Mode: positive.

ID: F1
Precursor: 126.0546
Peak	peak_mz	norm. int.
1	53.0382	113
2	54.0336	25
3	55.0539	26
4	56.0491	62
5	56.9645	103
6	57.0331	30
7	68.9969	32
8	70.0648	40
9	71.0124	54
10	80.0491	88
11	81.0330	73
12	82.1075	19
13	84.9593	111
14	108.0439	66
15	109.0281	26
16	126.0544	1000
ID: Likely formula C6H7NO2 ([M+H]+, ion C6H8NO2+). Retention time: 8.5 min. CE 35.
Structure candidates for C6H7NO2 [M+H]+, most likely first: 5% 2-methyl-4H-1,4-oxazepin-5-one, CC1=CNC(=O)C=CO1; 4% 5-hydroxy-2-methyl-3H-pyridin-4-one, CC1=NC=C(O)C(=O)C1; 3% 5-hydroxy-6-methyl-3H-pyridin-4-one, CC1=C(O)C(=O)CC=N1; 88% something else
Peak formulas, by exact mass: 53.0382 = C4H5+ (loss of C2H3NO2); 54.0336 = C3H4N+ (loss of C3H4O2); 55.0539 = C4H7+ (loss of C2HNO2); 56.0491 = C3H6N+ (loss of C3H2O2); 57.0331 = C3H5O+ (loss of C3H3NO); 68.9969 = C3HO2+ (loss of C3H7N); 70.0648 = C4H8N+ (loss of C2O2); 71.0124 = C3H3O2+ (loss of C3H5N); 80.0491 = C5H6N+ (loss of CH2O2); 81.0330 = C5H5O+ (loss of CH3NO); 108.0439 = C6H6NO+ (loss of H2O); 109.0281 = C6H5O2+ (loss of NH3); 126.0544 = C6H8NO2+ (precursor)

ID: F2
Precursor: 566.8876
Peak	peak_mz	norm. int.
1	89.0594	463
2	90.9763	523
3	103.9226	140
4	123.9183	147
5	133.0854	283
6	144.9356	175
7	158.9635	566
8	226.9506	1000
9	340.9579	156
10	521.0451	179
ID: Reads as inorganic or metal-containing ion. The spectrum may be mixed. Retention time: 8.6 min. CE 35.

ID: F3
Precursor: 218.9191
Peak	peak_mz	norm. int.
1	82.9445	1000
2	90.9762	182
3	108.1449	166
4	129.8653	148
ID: Reads as inorganic or metal-containing ion. Retention time: 8.6 min. CE 35.

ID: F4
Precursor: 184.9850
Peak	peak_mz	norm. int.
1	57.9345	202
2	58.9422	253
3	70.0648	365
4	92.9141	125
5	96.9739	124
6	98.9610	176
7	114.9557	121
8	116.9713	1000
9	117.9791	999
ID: Reads as inorganic or metal-containing ion. Retention time: 8.5 min. CE 35.

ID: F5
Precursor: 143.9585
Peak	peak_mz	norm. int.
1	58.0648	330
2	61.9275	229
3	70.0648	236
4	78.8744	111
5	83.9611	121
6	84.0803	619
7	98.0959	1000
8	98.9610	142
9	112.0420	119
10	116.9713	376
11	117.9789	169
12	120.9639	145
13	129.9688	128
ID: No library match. No confident formula. The spectrum may be mixed. Retention time: 8.5 min. CE 35.

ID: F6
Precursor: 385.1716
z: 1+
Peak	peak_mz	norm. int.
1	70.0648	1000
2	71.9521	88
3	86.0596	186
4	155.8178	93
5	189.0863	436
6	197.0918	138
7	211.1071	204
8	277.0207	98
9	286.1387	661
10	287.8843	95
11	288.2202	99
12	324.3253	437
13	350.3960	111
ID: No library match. No confident formula. Retention time: 8.5 min. CE 35.

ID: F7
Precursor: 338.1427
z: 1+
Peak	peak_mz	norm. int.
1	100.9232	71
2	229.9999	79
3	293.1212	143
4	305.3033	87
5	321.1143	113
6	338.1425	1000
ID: Likely formula C12H21N5O5 ([M+Na]+, ion C12H21N5NaO5+). A better scan would help confirm this. Retention time: 8.6 min. CE 35.
Structure candidates for C12H21N5O5 [M+Na]+, most likely first: 34% N2-Acetyl-glutaminyl-glutamamide, CC(=O)NC(CCC(N)=O)C(=O)NC(CCC(N)=O)C(N)=O; 66% something else
Peak formulas, by exact mass: 293.1212 = C11H18N4NaO4+ (loss of CH3NO); 321.1143 = C12H18N4NaO5+ (loss of NH3); 338.1425 = C12H21N5NaO5+ (precursor)

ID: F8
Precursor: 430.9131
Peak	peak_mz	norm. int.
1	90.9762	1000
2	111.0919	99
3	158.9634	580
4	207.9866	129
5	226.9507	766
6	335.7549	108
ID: Likely salt cluster ion: C6H6O12Na7+. Retention time: 8.6 min. CE 35.

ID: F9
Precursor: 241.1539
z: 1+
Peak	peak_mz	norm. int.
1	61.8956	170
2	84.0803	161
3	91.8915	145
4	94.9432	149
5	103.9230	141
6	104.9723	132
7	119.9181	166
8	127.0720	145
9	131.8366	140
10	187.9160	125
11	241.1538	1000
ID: Ion formula probably C12H21N2O3+. A better scan would help confirm this. Much of the strong signal is not assigned to this ion. Retention time: 8.5 min. CE 35.

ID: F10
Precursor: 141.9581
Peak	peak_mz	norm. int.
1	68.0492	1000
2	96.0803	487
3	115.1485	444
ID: Reads as inorganic or metal-containing ion. A better scan would help confirm this. Retention time: 8.6 min. CE 35.

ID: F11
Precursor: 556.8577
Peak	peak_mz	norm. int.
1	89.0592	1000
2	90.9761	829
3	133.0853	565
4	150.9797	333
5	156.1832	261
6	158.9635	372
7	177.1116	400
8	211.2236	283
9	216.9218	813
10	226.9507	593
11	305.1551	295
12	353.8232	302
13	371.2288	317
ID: Reads as inorganic or metal-containing ion. The spectrum may be mixed. Retention time: 8.6 min. CE 35.

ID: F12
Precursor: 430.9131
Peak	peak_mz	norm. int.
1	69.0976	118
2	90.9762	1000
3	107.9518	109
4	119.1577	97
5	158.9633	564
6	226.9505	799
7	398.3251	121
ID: Likely salt cluster ion: C6H6O12Na7+. Retention time: 8.5 min. CE 35.

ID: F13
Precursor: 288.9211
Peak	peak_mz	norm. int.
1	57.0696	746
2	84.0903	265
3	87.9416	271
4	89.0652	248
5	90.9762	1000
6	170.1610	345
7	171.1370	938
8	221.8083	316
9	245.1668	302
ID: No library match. No confident formula. Retention time: 8.6 min. CE 35.

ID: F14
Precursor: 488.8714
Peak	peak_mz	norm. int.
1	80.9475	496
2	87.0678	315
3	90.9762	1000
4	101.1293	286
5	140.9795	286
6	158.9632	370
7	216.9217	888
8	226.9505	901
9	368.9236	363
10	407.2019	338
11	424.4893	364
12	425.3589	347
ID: Reads as inorganic or metal-containing ion. Retention time: 8.6 min. CE 35.

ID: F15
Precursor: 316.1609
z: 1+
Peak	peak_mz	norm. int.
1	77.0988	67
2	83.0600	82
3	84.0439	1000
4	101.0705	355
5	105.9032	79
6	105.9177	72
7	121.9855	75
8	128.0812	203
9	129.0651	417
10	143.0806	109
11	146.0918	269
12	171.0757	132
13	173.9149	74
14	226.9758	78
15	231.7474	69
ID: [M+H]+ of C12H21N5O5; probably N2-Acetyl-glutaminyl-glutamamide, CC(=O)NC(CCC(N)=O)C(=O)NC(CCC(N)=O)C(N)=O or a near isomer. Retention time: 8.6 min. CE 35.
Structure candidates for C12H21N5O5 [M+H]+, most likely first: 76% N2-Acetyl-glutaminyl-glutamamide, CC(=O)NC(CCC(N)=O)C(=O)NC(CCC(N)=O)C(N)=O; 24% something else
Peak formulas, by exact mass: 83.0600 = C4H7N2+; 84.0439 = C4H6NO+; 101.0705 = C4H9N2O+; 128.0812 = C5H10N3O+; 129.0651 = C5H9N2O2+; 143.0806 = C6H11N2O2+; 146.0918 = C5H12N3O2+; 171.0757 = C7H11N2O3+

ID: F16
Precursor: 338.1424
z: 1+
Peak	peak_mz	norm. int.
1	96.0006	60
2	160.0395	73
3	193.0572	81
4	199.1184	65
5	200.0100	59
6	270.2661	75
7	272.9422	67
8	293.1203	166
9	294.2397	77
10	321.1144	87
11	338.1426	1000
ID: [M+Na]+ of C12H21N5O5; probably N2-Acetyl-glutaminyl-glutamamide, CC(=O)NC(CCC(N)=O)C(=O)NC(CCC(N)=O)C(N)=O or a near isomer. Another ion of the same compound would help confirm this. Retention time: 8.6 min. CE 35.
Peak formulas, by exact mass: 160.0395 = C9H6NO2+; 193.0572 = C7H10N2NaO3+; 199.1184 = C8H15N4O2+; 293.1203 = C11H18N4NaO4+ (loss of CH3NO); 321.1144 = C12H18N4NaO5+ (loss of NH3); 338.1426 = C12H21N5NaO5+ (precursor)

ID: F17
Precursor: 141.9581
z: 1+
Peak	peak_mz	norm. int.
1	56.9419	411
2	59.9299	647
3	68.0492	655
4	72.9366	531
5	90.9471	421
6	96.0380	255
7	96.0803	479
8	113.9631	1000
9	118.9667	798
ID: Reads as inorganic or metal-containing ion. The spectrum may be mixed. Retention time: 8.5 min. CE 35.

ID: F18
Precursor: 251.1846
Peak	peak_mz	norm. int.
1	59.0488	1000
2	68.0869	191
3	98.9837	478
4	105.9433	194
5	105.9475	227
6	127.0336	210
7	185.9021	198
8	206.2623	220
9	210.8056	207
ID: Ion formula probably C12H27O5+. A better scan would help confirm this. Much of the strong signal is not assigned to this ion. Retention time: 8.6 min. CE 35.

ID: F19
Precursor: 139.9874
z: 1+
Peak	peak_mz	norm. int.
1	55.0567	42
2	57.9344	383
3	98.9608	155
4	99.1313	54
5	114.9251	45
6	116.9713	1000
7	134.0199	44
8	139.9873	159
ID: Reads as inorganic or metal-containing ion. Retention time: 8.5 min. CE 35.

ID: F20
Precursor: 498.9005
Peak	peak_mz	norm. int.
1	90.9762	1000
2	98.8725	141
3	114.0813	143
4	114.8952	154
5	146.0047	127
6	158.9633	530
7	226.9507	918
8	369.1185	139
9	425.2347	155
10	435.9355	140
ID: Likely salt cluster ion: C7H3O10F6Na6+. Retention time: 8.6 min. CE 35.

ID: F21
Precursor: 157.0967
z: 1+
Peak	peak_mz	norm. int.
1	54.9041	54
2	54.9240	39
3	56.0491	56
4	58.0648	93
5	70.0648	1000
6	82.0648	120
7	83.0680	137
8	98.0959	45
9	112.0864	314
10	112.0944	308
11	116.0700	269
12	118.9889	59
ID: Likely formula C7H12N2O2 ([M+H]+, ion C7H13N2O2+). Retention time: 8.5 min. CE 35.
Peak formulas, by exact mass: 56.0491 = C3H6N+; 58.0648 = C3H8N+ (loss of C4H5NO2); 70.0648 = C4H8N+ (loss of C3H5NO2); 82.0648 = C5H8N+ (loss of C2H5NO2); 98.0959 = C6H12N+ (loss of CHNO2); 116.0700 = C5H10NO2+ (loss of C2H3N)

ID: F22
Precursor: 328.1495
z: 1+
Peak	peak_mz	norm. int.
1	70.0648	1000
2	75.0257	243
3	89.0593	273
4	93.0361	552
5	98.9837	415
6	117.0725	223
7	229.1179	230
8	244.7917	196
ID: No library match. No confident formula. The spectrum may be mixed. Retention time: 8.5 min. CE 35.

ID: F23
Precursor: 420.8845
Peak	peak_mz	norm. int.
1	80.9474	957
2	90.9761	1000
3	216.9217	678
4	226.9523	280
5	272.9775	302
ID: Reads as inorganic or metal-containing ion. Retention time: 8.6 min. CE 35.

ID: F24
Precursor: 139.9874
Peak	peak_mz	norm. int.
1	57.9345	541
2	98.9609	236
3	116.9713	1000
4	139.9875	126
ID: Reads as inorganic or metal-containing ion. Retention time: 8.5 min. CE 35.

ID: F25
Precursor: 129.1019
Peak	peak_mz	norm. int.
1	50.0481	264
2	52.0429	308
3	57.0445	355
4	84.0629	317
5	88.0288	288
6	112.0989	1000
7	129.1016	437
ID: Ion formula probably C6H13N2O+. Retention time: 8.6 min. CE 35.
Peak formulas, by exact mass: 57.0445 = C2H5N2+ (loss of C4H8O); 129.1016 = C6H13N2O+ (precursor)

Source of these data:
Organism or sample type: Homo sapiens
Acquired on: Obitrap ID-X Tribrid
Study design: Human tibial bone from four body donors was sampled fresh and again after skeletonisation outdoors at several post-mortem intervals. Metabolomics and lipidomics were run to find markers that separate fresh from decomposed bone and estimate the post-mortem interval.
Sample: material: tibial bone; clinical group: deceased body donor; method: HILIC, positive ESI, metabolomics; time: 219 days post-mortem; decomposition stage: Skeletonised
Title: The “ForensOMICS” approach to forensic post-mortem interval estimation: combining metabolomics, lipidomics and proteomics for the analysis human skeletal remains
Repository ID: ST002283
